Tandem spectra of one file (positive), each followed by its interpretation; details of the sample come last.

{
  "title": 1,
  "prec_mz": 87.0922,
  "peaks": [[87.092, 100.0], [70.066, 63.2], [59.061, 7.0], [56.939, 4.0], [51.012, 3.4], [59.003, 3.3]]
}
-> Mass differences fit NH3 to 70.066, C2H4 to 59.061. Low-mass fragments fit 70.066 C4H8N+. Possible markers: 70.066 (proline immonium). Eluted at 818 s. Collision energy 55.

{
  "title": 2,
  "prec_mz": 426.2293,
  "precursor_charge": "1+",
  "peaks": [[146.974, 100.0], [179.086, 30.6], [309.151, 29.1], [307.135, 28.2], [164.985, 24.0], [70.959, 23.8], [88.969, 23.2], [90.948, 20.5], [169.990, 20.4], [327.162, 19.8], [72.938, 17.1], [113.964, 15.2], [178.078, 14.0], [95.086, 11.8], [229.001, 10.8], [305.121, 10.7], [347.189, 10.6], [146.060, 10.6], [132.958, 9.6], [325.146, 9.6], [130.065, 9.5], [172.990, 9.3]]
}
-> Low-mass fragments fit 95.086 C7H11+. Eluted at 819 s. Collision energy 55.

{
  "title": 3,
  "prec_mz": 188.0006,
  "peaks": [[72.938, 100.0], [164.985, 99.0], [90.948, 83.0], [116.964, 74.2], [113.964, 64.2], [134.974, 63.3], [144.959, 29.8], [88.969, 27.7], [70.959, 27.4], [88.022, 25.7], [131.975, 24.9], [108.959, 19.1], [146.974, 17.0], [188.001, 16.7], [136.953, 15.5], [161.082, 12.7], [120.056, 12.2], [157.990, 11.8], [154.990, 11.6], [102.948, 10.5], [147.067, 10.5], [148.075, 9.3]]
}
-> Likely inorganic or metal-containing ion. Confidence 0.80. Eluted at 820 s. Collision energy 55.

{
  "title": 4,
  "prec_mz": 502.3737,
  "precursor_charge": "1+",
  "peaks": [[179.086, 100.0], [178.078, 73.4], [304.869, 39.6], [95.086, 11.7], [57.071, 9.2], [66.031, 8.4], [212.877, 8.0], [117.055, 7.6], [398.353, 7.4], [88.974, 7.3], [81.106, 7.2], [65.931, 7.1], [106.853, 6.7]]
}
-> Low-mass fragments fit 117.055 C5H9O3+, 95.086 C7H11+. Eluted at 821 s. Collision energy 55.

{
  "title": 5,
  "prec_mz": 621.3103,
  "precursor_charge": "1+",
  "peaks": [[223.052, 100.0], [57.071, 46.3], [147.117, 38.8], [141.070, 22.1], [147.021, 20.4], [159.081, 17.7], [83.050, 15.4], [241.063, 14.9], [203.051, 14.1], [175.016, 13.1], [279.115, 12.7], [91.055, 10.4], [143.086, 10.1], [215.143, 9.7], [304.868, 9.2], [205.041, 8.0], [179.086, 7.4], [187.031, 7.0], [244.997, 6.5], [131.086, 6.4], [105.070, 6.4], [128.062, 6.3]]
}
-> Likely formula C33H50O7P2 ([M+H]+, ion C33H51O7P2+). Confidence 0.88. Eluted at 821 s. Collision energy 55.
Fragment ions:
- m/z 57.071 C4H9+
- m/z 83.050 C5H7O+
- m/z 91.055 C7H7+
- m/z 105.070 C8H9+
- m/z 131.086 C10H11+
- m/z 141.070 C11H9+
- m/z 143.086 C11H11+
- m/z 147.021 C5H8O3P+
- m/z 147.117 C11H15+
- m/z 159.081 C11H11O+
- m/z 175.016 C6H8O4P+
- m/z 179.086 C14H11+
- m/z 215.143 C15H19O+
- m/z 223.052 C11H12O3P+
- m/z 241.063 C11H14O4P+
- m/z 244.997 C5H11O7P2+
- m/z 279.115 C15H20O3P+
Ranked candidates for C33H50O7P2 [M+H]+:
- CC(C)(C)c1ccc(OP2OCC3(CO2)COP(=O)(Oc2ccc(C(C)(C)C)cc2C(C)(C)C)OC3)c(C(C)(C)C)c1, p=30%
- none of these, p=70%

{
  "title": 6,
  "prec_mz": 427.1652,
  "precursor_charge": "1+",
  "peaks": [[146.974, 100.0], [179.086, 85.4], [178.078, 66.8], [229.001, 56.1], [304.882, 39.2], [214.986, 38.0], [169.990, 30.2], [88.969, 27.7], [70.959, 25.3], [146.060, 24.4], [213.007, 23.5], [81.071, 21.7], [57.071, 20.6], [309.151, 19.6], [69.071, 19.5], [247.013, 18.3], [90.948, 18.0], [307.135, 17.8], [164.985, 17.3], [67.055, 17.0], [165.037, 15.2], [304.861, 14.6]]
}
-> Ion formula probably C26H23N2O4+. This spectrum alone may not be enough to confirm it. Some main peaks are unassigned, so the spectrum may be mixed. Eluted at 822 s. Collision energy 55.

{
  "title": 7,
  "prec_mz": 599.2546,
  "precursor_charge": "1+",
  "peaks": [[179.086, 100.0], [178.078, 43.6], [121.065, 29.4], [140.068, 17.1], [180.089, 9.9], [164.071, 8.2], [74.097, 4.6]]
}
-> Ion formula probably C38H35N2O5+. Confidence 0.66. Eluted at 822 s. Collision energy 55.
Fragment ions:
- m/z 74.097 C4H12N+
- m/z 121.065 C8H9O+
- m/z 164.071 C9H10NO2+
- m/z 178.078 C14H10+•
- m/z 179.086 C14H11+
Ranked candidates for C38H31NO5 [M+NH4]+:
- O=C(NCCc1ccc(OC(=O)OCC2c3ccccc3-c3ccccc32)cc1)OCC1c2ccccc2-c2ccccc21 (in silico), p=13%
- none of these, p=87%

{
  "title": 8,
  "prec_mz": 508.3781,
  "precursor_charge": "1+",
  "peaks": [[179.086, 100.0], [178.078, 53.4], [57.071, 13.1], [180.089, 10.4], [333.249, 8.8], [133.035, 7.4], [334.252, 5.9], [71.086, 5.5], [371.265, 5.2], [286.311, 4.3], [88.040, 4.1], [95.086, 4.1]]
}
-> Ion formula probably C33H50NO3+. Confidence 0.78. Eluted at 824 s. Collision energy 55.
Fragment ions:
- m/z 57.071 C4H9+
- m/z 71.086 C5H11+
- m/z 88.040 C3H6NO2+
- m/z 95.086 C7H11+
- m/z 178.078 C14H10+•
- m/z 179.086 C14H11+
- m/z 286.311 C18H40NO+

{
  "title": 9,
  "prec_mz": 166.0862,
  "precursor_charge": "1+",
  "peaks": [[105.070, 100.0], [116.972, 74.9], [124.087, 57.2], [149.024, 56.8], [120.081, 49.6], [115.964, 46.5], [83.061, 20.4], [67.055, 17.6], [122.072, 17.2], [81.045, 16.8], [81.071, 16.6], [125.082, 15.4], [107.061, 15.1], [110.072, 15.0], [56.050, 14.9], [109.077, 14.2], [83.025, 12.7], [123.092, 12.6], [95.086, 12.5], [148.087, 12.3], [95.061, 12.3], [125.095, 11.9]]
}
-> Likely formula C9H11NO2 ([M+H]+, ion C9H12NO2+). Eluted at 826 s. Collision energy 55.

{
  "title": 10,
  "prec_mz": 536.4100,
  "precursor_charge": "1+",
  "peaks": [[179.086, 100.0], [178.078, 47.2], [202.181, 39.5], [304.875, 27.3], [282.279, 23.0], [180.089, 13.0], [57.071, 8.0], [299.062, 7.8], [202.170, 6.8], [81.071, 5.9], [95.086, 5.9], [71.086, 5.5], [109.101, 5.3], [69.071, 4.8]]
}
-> Low-mass fragments fit 109.101 C8H13+, 95.086 C7H11+, 81.071 C6H9+, 71.086 C5H11+. Eluted at 826 s. Collision energy 55.

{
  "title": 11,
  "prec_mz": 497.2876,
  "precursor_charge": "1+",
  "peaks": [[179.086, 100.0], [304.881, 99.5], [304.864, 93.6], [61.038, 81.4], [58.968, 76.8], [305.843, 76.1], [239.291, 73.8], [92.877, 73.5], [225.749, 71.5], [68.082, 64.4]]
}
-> Ion formula C25H46KO7+; adduct and structure open. Another ion of the same compound would help confirm this. Some main peaks are unassigned, so the spectrum may be mixed. Eluted at 826 s. Collision energy 55.

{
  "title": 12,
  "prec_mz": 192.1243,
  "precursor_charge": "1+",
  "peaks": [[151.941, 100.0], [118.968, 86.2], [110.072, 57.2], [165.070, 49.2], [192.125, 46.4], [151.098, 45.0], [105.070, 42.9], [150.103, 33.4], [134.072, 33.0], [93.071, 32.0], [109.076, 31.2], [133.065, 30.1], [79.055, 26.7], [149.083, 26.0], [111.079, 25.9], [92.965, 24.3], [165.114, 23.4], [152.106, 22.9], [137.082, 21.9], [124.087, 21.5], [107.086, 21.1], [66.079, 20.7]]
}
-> Ion formula C9H14N5+; adduct and structure open. This scan alone may not settle the call. Eluted at 827 s. Collision energy 55.

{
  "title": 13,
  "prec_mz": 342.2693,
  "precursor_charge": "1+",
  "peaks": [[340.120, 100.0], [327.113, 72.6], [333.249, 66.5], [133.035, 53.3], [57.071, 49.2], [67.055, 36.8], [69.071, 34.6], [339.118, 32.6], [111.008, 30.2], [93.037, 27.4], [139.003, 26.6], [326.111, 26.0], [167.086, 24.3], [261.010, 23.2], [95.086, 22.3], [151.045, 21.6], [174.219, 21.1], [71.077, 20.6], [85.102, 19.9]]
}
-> Low-mass fragments fit 111.008 C5H3O3+, 95.086 C7H11+, 85.102 C6H13+. Eluted at 827 s. Collision energy 55.

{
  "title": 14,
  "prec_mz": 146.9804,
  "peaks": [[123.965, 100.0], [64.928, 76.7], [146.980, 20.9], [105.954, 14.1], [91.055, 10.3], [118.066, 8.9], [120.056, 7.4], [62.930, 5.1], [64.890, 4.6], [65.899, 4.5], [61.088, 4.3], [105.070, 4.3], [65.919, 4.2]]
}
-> Likely inorganic or metal-containing ion. Confidence 0.80. Eluted at 827 s. Collision energy 55.

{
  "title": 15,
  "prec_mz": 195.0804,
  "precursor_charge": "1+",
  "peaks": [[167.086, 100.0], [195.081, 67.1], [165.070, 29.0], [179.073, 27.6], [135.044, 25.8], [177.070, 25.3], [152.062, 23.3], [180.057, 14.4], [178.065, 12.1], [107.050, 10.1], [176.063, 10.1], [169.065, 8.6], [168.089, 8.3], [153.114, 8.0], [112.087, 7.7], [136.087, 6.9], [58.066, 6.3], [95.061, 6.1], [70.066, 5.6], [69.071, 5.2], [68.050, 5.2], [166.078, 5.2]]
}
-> Mass differences fit H2O to 177.070, CO to 167.086, CH2O to 165.070. Low-mass fragments fit 107.050 C7H7O+. Eluted at 828 s. Collision energy 55.

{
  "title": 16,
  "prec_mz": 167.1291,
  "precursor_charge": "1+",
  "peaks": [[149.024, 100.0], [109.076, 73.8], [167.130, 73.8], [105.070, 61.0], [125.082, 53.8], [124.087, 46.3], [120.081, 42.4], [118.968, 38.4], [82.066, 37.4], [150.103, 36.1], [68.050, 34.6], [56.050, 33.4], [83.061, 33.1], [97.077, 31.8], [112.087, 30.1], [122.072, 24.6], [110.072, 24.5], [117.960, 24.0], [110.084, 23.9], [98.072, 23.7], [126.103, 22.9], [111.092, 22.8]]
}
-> Ion formula probably C8H15N4+. Confidence 0.81. Eluted at 832 s. Collision energy 55.
Fragment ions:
- m/z 56.050 C3H6N+ loss of C5H9N3
- m/z 68.050 C4H6N+ loss of C4H9N3
- m/z 82.066 C5H8N+ loss of C3H7N3
- m/z 83.061 C4H7N2+ loss of C4H8N2
- m/z 97.077 C5H9N2+ loss of C3H6N2
- m/z 98.072 C4H8N3+ loss of C4H7N
- m/z 109.076 C6H9N2+ loss of C2H6N2
- m/z 110.072 C5H8N3+ loss of C3H7N
- m/z 111.092 C6H11N2+ loss of C2H4N2
- m/z 112.087 C5H10N3+ loss of C3H5N
- m/z 122.072 C6H8N3+ loss of C2H7N
- m/z 124.087 C6H10N3+ loss of C2H5N
- m/z 125.082 C5H9N4+ loss of C3H6
- m/z 126.103 C6H12N3+ loss of C2H3N
- m/z 150.103 C8H12N3+ loss of NH3
- m/z 167.130 C8H15N4+ precursor

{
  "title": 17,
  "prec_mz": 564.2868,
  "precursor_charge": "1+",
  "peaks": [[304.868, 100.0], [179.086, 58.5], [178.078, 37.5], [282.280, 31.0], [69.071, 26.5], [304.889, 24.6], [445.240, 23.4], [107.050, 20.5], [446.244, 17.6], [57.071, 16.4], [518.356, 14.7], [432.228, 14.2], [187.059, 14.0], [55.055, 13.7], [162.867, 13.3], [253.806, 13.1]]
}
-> Ion formula probably C35H38N3O4+. Another ion of the same compound would help confirm this. Eluted at 835 s. Collision energy 55.

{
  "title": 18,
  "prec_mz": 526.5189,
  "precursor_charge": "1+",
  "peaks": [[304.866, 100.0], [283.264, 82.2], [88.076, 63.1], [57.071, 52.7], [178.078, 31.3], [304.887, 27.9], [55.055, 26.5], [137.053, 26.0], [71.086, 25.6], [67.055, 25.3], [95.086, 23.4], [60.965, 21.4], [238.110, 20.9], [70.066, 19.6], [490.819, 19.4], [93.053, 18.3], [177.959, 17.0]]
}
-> Low-mass fragments fit 95.086 C7H11+, 88.076 C4H10NO+. Eluted at 836 s. Collision energy 55.

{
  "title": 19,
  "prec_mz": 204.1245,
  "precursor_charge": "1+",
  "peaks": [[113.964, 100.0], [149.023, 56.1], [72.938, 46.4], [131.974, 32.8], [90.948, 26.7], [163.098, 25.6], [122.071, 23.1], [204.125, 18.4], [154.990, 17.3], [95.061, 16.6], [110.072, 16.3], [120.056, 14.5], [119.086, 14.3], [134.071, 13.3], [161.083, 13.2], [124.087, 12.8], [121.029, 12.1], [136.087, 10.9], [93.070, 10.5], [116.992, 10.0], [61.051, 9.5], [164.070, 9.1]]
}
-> Ion formula C10H14N5+; adduct and structure open. Another ion of the same compound would help confirm this. Some main peaks are unassigned, so the spectrum may be mixed. Eluted at 837 s. Collision energy 55.

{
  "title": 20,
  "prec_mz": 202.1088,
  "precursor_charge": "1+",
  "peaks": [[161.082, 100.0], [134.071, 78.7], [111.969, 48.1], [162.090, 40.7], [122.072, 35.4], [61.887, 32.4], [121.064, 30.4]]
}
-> Ion formula probably C10H12N5+. Confidence 0.78. Eluted at 845 s. Collision energy 55.
Fragment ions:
- m/z 121.064 C6H7N3+•
- m/z 122.072 C6H8N3+ loss of C4H4N2
- m/z 134.071 C7H8N3+ loss of C3H4N2
- m/z 161.082 C8H9N4+ loss of C2H3N
- m/z 162.090 C8H10N4+•

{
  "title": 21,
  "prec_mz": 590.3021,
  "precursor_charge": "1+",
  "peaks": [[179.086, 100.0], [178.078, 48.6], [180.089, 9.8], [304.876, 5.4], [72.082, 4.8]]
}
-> Ion formula probably C37H40N3O4+. Confidence 0.68. Eluted at 846 s. Collision energy 55.
Fragment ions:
- m/z 72.082 C4H10N+
- m/z 178.078 C14H10+•
- m/z 179.086 C14H11+
Ranked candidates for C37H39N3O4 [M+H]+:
- CN(CCCNC(=O)OCC1c2ccccc2-c2ccccc21)CCCNC(=O)OCC1c2ccccc2-c2ccccc21 (in silico), p=9%
- O=C(NCCCCNCCCNC(=O)OCC1c2ccccc2-c2ccccc21)OCC1c2ccccc2-c2ccccc21 (in silico), p=5%
- NCCCNCCCCN(C(=O)OCC1c2ccccc2-c2ccccc21)C(=O)OCC1c2ccccc2-c2ccccc21, p=3%
- none of these, p=83%

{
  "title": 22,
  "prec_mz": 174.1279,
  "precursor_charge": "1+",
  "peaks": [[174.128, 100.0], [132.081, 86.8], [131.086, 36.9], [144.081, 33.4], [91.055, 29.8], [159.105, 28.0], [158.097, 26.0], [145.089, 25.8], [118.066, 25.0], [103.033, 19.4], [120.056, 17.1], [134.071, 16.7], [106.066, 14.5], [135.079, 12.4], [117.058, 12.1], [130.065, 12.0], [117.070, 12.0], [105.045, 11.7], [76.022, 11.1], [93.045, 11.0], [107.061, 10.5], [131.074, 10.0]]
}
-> Tentatively 2,2,4-Trimethyl-1,2-dihydroquinoline, CC1=CC(C)(C)Nc2ccccc21 (C12H15N, [M+H]+). Confidence 0.58. Eluted at 852 s. Collision energy 55.
Fragment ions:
- m/z 91.055 C7H7+ loss of C5H9N
- m/z 106.066 C7H8N+ loss of C5H8
- m/z 117.058 C8H7N+•
- m/z 117.070 C9H9+ loss of C3H7N
- m/z 118.066 C8H8N+ loss of C4H8
- m/z 130.065 C9H8N+ loss of C3H8
- m/z 131.074 C9H9N+•
- m/z 131.086 C10H11+ loss of C2H5N
- m/z 132.081 C9H10N+ loss of C3H6
- m/z 144.081 C10H10N+ loss of C2H6
- m/z 145.089 C10H11N+•
- m/z 158.097 C11H12N+ loss of CH4
- m/z 159.105 C11H13N+•
- m/z 174.128 C12H16N+ precursor
Ranked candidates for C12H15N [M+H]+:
- 2,2,4-Trimethyl-1,2-dihydroquinoline, CC1=CC(C)(C)Nc2ccccc21, p=58%
- none of these, p=42%

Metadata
Organism: Bacteroides thetaiotaomicron
Instrument: Thermo Q-Exactive HF
Method: Fmoc-derivatization-LC-HRMS
Time: 24 h
Material: microbial cells
Strain: ATCC 29148
Treatment: 13C-labelled inulin tracer
Run details: sample source: Bacteroides thetaiotaomicron cells
Project: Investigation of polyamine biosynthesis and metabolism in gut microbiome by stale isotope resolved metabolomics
